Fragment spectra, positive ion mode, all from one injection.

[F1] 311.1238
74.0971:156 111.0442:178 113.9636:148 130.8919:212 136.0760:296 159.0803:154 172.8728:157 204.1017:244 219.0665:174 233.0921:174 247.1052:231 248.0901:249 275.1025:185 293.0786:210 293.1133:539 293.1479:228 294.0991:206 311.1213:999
Ion formula probably C14H19N2O6+. Estimated probability 0.78. Observed at 76 s.
Structure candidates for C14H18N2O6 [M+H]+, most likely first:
- tyrosylglutamic acid, NC(Cc1ccc(O)cc1)C(=O)NC(CCC(=O)O)C(=O)O 11%
- not listed 89%
Peaks:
- 74.0971 = C4H12N+
- 111.0442 = C6H7O2+
- 136.0760 = C8H10NO+
- 159.0803 = C11H11O+
- 204.1017 = C12H14NO2+
- 219.0665 = C12H11O4+
- 233.0921 = C12H13N2O3+
- 275.1025 = C14H15N2O4+
- 293.1133 = C14H17N2O5+
- 311.1213 = C14H19N2O6+ precursor

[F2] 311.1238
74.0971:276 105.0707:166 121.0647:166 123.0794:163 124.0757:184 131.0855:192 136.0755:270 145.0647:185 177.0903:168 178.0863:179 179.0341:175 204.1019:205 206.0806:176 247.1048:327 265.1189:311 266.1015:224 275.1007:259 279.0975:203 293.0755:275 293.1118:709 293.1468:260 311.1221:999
Ion formula probably C14H19N2O6+. Estimated probability 0.83. Observed at 82 s.
Peaks:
- 74.0971 = C4H12N+
- 105.0707 = C8H9+
- 121.0647 = C8H9O+
- 124.0757 = C7H10NO+
- 131.0855 = C10H11+
- 136.0755 = C8H10NO+
- 145.0647 = C10H9O+
- 178.0863 = C10H12NO2+
- 179.0341 = C9H7O4+
- 204.1019 = C12H14NO2+
- 206.0806 = C11H12NO3+
- 265.1189 = C13H17N2O4+
- 279.0975 = C13H15N2O5+
- 311.1221 = C14H19N2O6+ precursor

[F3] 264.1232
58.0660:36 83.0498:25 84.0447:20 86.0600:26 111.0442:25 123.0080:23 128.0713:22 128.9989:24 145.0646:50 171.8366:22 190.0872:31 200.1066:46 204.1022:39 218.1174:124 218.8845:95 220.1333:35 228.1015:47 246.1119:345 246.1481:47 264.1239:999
Ion C14H18NO4+, likely [M+H]+ of C14H17NO4; structure open. Observed at 77 s.

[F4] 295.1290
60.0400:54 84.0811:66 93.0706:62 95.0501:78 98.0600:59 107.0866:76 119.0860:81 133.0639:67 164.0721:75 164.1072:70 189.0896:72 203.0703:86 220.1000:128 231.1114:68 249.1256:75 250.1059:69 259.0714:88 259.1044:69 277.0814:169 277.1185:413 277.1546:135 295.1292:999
Ion C14H19N2O5+, likely [M+H]+ of C14H18N2O5; structure open. Estimated probability 0.80. Observed at 81 s.
Peaks:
- 84.0811 = C5H10N+
- 93.0706 = C7H9+
- 95.0501 = C6H7O+
- 98.0600 = C5H8NO+
- 107.0866 = C8H11+
- 119.0860 = C9H11+
- 164.1072 = C10H14NO+
- 203.0703 = C12H11O3+
- 277.1185 = C14H17N2O4+
- 295.1292 = C14H19N2O5+ precursor

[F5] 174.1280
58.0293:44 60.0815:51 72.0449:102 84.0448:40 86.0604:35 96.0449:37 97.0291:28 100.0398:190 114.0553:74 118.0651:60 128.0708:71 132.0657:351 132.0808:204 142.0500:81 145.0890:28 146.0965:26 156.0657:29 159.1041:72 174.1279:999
Ion formula C12H16N+; adduct and structure open. A better scan would help confirm this. Observed at 75 s.

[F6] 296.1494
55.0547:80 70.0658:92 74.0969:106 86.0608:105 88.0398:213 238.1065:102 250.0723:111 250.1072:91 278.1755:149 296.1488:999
Ion C15H22NO5+, likely [M+H]+ of C15H21NO5; structure open. A better scan would help confirm this. Estimated probability 0.70. Observed at 72 s.
Peaks:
- 55.0547 = C4H7+
- 70.0658 = C4H8N+
- 74.0969 = C4H12N+
- 86.0608 = C4H8NO+
- 88.0398 = C3H6NO2+
- 250.1072 = C13H16NO4+
- 296.1488 = C15H22NO5+ precursor

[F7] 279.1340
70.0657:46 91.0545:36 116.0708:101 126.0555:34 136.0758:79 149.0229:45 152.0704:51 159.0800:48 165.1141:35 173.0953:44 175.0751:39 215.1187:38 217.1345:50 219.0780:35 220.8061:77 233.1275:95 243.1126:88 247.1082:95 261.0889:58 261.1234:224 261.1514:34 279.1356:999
Ion C14H19N2O4+, likely [M+H]+ of C14H18N2O4; structure open. Estimated probability 0.78. Observed at 81 s.
Peaks:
- 70.0657 = C4H8N+
- 91.0545 = C7H7+
- 116.0708 = C5H10NO2+
- 126.0555 = C6H8NO2+
- 136.0758 = C8H10NO+
- 149.0229 = C8H5O3+
- 152.0704 = C8H10NO2+
- 159.0800 = C11H11O+
- 175.0751 = C11H11O2+
- 215.1187 = C13H15N2O+
- 217.1345 = C13H17N2O+
- 243.1126 = C14H15N2O2+
- 247.1082 = C13H15N2O3+
- 261.1234 = C14H17N2O3+
- 279.1356 = C14H19N2O4+ precursor

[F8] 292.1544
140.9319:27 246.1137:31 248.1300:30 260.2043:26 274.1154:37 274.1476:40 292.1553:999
Ion formula probably C16H22NO4+. Observed at 78 s.

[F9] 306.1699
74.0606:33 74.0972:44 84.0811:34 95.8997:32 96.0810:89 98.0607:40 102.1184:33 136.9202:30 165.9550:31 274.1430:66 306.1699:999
Ion C17H24NO4+, likely [M+H]+ of C17H23NO4; structure open. Estimated probability 0.74. Observed at 73 s.
Peaks:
- 74.0606 = C3H8NO+
- 74.0972 = C4H12N+
- 84.0811 = C5H10N+
- 96.0810 = C6H10N+
- 98.0607 = C5H8NO+
- 306.1699 = C17H24NO4+ precursor

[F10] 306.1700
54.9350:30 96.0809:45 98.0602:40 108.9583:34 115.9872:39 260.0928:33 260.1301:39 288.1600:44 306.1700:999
Ion formula probably C17H24NO4+. Observed at 79 s.

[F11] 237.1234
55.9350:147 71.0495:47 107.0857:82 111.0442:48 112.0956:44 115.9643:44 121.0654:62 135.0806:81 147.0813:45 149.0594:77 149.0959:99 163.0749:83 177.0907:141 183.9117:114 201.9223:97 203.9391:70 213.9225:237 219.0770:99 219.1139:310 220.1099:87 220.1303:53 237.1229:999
Ion C12H17N2O3+, likely [M+H]+ of C12H16N2O3; structure open. Estimated probability 0.70. Observed at 74 s.
Structure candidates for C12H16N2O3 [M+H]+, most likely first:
- Cyclobarbital, CCC1(C2=CCCCC2)C(=O)NC(=O)NC1=O 47%
- not listed 53%
Peaks:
- 71.0495 = C4H7O+
- 107.0857 = C8H11+
- 111.0442 = C6H7O2+
- 121.0654 = C8H9O+
- 135.0806 = C9H11O+
- 147.0813 = C10H11O+
- 149.0594 = C9H9O2+
- 149.0959 = C10H13O+
- 163.0749 = C10H11O2+
- 177.0907 = C11H13O2+
- 219.1139 = C12H15N2O2+
- 237.1229 = C12H17N2O3+ precursor

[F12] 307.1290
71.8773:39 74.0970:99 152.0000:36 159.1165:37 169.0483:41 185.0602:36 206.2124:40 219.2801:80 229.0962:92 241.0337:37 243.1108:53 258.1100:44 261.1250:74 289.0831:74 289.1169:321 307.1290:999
Ion formula probably C15H19N2O5+. A better scan would help confirm this. Observed at 79 s.

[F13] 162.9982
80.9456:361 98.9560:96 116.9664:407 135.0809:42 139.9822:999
Likely inorganic or metal-containing ion. Estimated probability 0.80. Observed at 81 s.

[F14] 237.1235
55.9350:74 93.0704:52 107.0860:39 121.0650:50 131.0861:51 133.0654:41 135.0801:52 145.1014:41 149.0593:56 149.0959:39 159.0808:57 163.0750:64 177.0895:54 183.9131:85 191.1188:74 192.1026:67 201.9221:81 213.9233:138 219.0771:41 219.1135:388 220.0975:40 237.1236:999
Ion C12H17N2O3+, likely [M+H]+ of C12H16N2O3; structure open. Estimated probability 0.72. Observed at 79 s.
Structure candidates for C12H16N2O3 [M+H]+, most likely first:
- Cyclobarbital, CCC1(C2=CCCCC2)C(=O)NC(=O)NC1=O 48%
- not listed 52%
Peaks:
- 93.0704 = C7H9+
- 107.0860 = C8H11+
- 121.0650 = C8H9O+
- 131.0861 = C10H11+
- 133.0654 = C9H9O+
- 135.0801 = C9H11O+
- 145.1014 = C11H13+
- 149.0593 = C9H9O2+
- 149.0959 = C10H13O+
- 159.0808 = C11H11O+
- 163.0750 = C10H11O2+
- 191.1188 = C11H15N2O+
- 192.1026 = C11H14NO2+
- 219.1135 = C12H15N2O2+
- 220.0975 = C12H14NO3+
- 237.1236 = C12H17N2O3+ precursor

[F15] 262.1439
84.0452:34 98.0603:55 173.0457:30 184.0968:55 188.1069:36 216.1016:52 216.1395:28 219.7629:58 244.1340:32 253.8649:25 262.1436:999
Ion formula C15H20NO3+; adduct and structure open. Likely class: Carboxylic acids and derivatives. Estimated probability 0.97. Observed at 71 s.
Peaks:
- 84.0452 = C4H6NO+
- 98.0603 = C5H8NO+
- 184.0968 = C9H14NO3+
- 188.1069 = C12H14NO+
- 216.1016 = C13H14NO2+
- 216.1395 = C14H18NO+
- 244.1340 = C15H18NO2+
- 262.1436 = C15H20NO3+ precursor

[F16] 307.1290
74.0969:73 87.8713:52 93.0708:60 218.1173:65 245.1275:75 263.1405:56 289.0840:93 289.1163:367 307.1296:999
Ion formula probably C15H19N2O5+. A better scan would help confirm this. Observed at 74 s.

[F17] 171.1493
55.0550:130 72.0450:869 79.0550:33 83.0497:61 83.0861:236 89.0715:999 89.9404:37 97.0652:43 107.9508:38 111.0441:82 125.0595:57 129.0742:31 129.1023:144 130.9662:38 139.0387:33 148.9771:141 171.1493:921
Ion C9H19N2O+, likely [M+H]+ of C9H18N2O; structure open. Estimated probability 0.87. Observed at 80 s.
Structure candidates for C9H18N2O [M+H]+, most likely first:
- 3-Cyclohexyl-1,1-dimethylurea, CN(C)C(=O)NC1CCCCC1 13%
- not listed 87%
Peaks:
- 55.0550 = C4H7+
- 72.0450 = C3H6NO+
- 83.0497 = C5H7O+
- 83.0861 = C6H11+
- 89.0715 = C3H9N2O+
- 97.0652 = C6H9O+
- 129.1023 = C6H13N2O+
- 171.1493 = C9H19N2O+ precursor

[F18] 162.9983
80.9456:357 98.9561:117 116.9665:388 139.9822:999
Likely inorganic or metal-containing ion. Estimated probability 0.80. Observed at 76 s.

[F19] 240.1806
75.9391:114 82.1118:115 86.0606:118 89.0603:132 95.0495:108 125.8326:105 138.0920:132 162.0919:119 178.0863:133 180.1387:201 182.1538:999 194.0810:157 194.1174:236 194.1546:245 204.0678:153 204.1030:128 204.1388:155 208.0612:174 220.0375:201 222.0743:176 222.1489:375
Ion formula C10H26NO5+; adduct and structure open. A better scan would help confirm this. Observed at 83 s.

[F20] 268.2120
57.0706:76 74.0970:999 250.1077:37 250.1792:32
Ion formula probably C12H30NO5+. Estimated probability 0.58. Observed at 76 s.
Peaks:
- 57.0706 = C4H9+

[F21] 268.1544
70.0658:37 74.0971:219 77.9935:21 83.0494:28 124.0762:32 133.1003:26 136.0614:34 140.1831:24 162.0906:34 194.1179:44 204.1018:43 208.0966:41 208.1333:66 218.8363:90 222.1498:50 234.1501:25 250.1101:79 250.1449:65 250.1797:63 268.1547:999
Ion formula probably C14H22NO4+. Estimated probability 0.80. Observed at 84 s.
Structure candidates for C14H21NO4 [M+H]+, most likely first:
- Aspersitin, CCC(C)C(=O)C1=C(N)C(C)(O)C(=O)C(C)=C1OC 12%
- not listed 88%
Peaks:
- 70.0658 = C4H8N+
- 74.0971 = C4H12N+
- 83.0494 = C5H7O+
- 124.0762 = C7H10NO+
- 136.0614 = C4H10NO4+
- 194.1179 = C11H16NO2+
- 204.1018 = C12H14NO2+
- 208.0966 = C11H14NO3+
- 208.1333 = C12H18NO2+
- 222.1498 = C13H20NO2+
- 250.1449 = C14H20NO3+
- 268.1547 = C14H22NO4+ precursor

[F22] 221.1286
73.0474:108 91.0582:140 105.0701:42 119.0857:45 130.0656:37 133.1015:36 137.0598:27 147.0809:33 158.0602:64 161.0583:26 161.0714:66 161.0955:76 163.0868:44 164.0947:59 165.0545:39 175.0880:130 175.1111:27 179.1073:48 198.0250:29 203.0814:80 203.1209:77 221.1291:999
Ion formula probably C12H17N2O2+. Estimated probability 0.79. Observed at 83 s.
Peaks:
- 105.0701 = C8H9+
- 119.0857 = C9H11+
- 130.0656 = C9H8N+
- 133.1015 = C10H13+
- 137.0598 = C8H9O2+
- 147.0809 = C10H11O+
- 158.0602 = C10H8NO+
- 161.0714 = C9H9N2O+
- 161.0955 = C11H13O+
- 163.0868 = C9H11N2O+
- 164.0947 = C9H12N2O+•
- 179.1073 = C11H15O2+
- 221.1291 = C12H17N2O2+ precursor

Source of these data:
Source given for the study: environmental samples
Mass spectrometer: Q Exactive HF
Preparation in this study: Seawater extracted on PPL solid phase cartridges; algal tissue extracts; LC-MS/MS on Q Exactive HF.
Extract: PPL solid phase extraction
Water position: Mid_water
Setting: kelp forest site 1
Material: seawater dissolved organic matter
Project: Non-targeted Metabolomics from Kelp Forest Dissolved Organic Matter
